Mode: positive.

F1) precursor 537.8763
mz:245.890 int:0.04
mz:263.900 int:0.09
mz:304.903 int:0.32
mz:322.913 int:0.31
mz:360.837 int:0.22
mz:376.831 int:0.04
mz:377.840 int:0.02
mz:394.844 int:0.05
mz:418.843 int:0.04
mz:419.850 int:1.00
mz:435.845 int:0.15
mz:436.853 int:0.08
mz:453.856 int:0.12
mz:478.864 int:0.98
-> Likely inorganic or metal-containing ion. Estimated probability 0.80. Eluted at 5370 s.

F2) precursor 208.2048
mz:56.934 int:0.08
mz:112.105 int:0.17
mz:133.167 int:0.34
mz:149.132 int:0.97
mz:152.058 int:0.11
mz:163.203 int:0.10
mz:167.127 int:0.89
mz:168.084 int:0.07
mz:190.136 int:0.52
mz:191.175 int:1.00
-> The ion is C14H26N+. Eluted at 5295 s.

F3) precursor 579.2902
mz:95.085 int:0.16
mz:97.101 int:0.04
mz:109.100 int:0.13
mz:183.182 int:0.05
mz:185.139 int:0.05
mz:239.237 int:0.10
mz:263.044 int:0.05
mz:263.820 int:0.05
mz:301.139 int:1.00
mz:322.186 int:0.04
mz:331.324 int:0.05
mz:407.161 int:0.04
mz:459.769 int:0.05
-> Tentative composition C32H44NaO8+. Estimated probability 0.59. Eluted at 5310 s.
Assigned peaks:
95.085: C7H11+
109.100: C8H13+
239.237: C16H31O+
301.139: C16H22NaO4+

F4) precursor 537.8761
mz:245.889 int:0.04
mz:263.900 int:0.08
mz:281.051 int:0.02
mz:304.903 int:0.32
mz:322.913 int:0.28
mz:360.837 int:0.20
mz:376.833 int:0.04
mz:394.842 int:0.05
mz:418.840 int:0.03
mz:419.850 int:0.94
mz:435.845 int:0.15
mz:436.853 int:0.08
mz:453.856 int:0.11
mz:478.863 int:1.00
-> Likely inorganic or metal-containing ion. Estimated probability 0.80. Eluted at 5305 s.

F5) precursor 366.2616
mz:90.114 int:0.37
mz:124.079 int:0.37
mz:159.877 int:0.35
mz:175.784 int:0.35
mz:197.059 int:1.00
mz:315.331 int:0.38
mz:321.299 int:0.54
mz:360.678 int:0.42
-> Tentative composition C21H36NO4+. Eluted at 5337 s.

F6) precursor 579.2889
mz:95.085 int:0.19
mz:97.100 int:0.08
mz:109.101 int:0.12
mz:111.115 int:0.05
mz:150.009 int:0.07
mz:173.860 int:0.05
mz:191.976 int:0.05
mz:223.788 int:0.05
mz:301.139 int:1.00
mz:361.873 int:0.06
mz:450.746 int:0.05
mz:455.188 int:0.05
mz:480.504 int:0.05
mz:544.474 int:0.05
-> Tentative composition C32H44NaO8+. Estimated probability 0.59. Eluted at 5374 s.
Assigned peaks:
95.085: C7H11+
97.100: C7H13+
109.101: C8H13+
301.139: C16H22NaO4+

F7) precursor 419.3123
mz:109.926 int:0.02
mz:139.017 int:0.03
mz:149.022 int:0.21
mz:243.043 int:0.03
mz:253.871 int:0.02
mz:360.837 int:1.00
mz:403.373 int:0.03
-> Tentative composition C26H43O4+. A better scan would help confirm this. Some main peaks are unassigned, so the spectrum may be mixed. Eluted at 5351 s.

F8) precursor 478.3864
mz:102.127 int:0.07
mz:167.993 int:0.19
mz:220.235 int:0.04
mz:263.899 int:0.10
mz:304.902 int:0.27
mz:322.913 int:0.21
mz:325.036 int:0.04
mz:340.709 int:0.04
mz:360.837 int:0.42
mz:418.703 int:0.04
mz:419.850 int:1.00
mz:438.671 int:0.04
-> Tentative composition C29H52NO4+. A better scan would help confirm this. Some main peaks are unassigned, so the spectrum may be mixed. Eluted at 5299 s.

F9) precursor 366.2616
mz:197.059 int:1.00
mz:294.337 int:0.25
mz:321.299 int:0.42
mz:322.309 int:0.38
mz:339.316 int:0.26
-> Tentative composition C21H36NO4+. A better scan would help confirm this. Eluted at 5273 s.

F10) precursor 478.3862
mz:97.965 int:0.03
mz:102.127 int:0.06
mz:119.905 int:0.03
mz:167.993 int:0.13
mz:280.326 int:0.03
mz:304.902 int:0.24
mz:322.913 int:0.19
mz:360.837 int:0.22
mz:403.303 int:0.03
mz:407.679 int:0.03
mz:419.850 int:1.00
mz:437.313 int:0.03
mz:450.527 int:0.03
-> Tentative composition C29H52NO4+. A better scan would help confirm this. Some main peaks are unassigned, so the spectrum may be mixed. Eluted at 5365 s.

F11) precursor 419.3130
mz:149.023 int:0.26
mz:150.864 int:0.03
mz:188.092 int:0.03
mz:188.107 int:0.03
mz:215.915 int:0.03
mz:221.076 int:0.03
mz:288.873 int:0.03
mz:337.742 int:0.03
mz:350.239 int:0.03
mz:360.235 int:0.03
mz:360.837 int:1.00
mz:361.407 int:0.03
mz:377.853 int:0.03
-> Tentative composition C26H43O4+. A better scan would help confirm this. Some main peaks are unassigned, so the spectrum may be mixed. Eluted at 5288 s.

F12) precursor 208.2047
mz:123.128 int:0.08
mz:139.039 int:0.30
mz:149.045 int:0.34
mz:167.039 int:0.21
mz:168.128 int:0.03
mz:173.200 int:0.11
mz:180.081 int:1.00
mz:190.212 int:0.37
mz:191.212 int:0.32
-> Tentative composition C14H26N+. Some main peaks are unassigned, so the spectrum may be mixed. Eluted at 5359 s.

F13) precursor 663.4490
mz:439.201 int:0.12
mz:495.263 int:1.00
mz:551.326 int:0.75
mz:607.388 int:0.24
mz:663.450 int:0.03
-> [M+H]+ of C42H63O4P; probably Tris(2,4-di-tert-butylphenyl)phosphate, CC(C)(C)c1ccc(OP(=O)(Oc2ccc(C(C)(C)C)cc2C(C)(C)C)Oc2ccc(C(C)(C)C)cc2C(C)(C)C)c(C(C)(C)C)c1 or a near isomer. Likely class: Organic phosphoric acids and derivatives. Estimated probability 0.75. Eluted at 5349 s.
Assigned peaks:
439.201: C26H32O4P+
495.263: C30H40O4P+
551.326: C34H48O4P+
607.388: C38H56O4P+ (C4H8 lost)
663.450: C42H64O4P+ precursor
Structure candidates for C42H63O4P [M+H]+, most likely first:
Tris(2,4-di-tert-butylphenyl)phosphate, CC(C)(C)c1ccc(OP(=O)(Oc2ccc(C(C)(C)C)cc2C(C)(C)C)Oc2ccc(C(C)(C)C)cc2C(C)(C)C)c(C(C)(C)C)c1 43%
tris(3,5-ditert-butylphenyl) phosphate, CC(C)(C)c1cc(OP(=O)(Oc2cc(C(C)(C)C)cc(C(C)(C)C)c2)Oc2cc(C(C)(C)C)cc(C(C)(C)C)c2)cc(C(C)(C)C)c1 4%
other 53%

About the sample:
Source: Homo sapiens
Acquired on: LTQ Orbitrap Velos
Study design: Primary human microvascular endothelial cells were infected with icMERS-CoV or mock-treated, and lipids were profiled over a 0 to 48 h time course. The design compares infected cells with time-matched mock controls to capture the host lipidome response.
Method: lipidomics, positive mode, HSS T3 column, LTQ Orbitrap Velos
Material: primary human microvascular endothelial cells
Extract: MPLEx chloroform phase (lipids)
Treatment: icMERS-CoV infection
Time: 36 h
Project: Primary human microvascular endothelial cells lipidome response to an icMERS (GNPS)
